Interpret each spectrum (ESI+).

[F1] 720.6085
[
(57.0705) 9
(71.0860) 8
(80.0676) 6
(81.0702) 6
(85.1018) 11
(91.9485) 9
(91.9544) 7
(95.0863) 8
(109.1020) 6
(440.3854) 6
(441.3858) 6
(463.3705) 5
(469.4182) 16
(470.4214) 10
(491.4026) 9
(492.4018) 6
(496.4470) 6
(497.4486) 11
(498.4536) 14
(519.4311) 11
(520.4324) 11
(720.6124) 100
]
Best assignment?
Fragments with one fitting formula: 109.1020 C8H13+, 95.0863 C7H11+, 85.1018 C6H13+, 81.0702 C6H9+, 71.0860 C5H11+, 57.0705 C4H9+. RT 18.6 min. Collision energy 27.5.

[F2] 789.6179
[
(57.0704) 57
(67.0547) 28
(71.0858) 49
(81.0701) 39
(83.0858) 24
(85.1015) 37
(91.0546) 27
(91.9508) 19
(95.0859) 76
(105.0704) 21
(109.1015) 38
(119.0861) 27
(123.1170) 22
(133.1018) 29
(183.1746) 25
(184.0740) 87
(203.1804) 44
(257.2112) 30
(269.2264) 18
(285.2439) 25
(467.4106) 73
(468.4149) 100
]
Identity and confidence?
A weak lead: PC 36:1, C44H86NO8P, [M+H]+. What was isolated is the M+1 isotope of that ion. Confidence 0.60. The spectrum may be mixed. RT 18.6 min. Collision energy 27.5.

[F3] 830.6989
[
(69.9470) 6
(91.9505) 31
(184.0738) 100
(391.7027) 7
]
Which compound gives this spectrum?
Likely the lipid PC O-40:1 (C48H96NO7P, [M+H]+). Confidence 0.81. RT 18.6 min. Collision energy 27.5.
Peak formulas, by exact mass: 184.0738 C5H15NO4P+

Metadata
Organism or sample type: Mus musculus
Mass spectrometer: Thermo Q Exactive Orbitrap
Study design: Mice on different diets (control, high-fat diet, linoleic acid-enriched diet) were treated with dimethyl fumarate or vehicle in an EAE model of multiple sclerosis. Plasma lipidomics tests how diet changes the response to dimethyl fumarate.
Sample metadata: treatment: vehicle; material: blood plasma; medium: linoleic acid-enriched diet; diet: LA; sample source: Plasma
Data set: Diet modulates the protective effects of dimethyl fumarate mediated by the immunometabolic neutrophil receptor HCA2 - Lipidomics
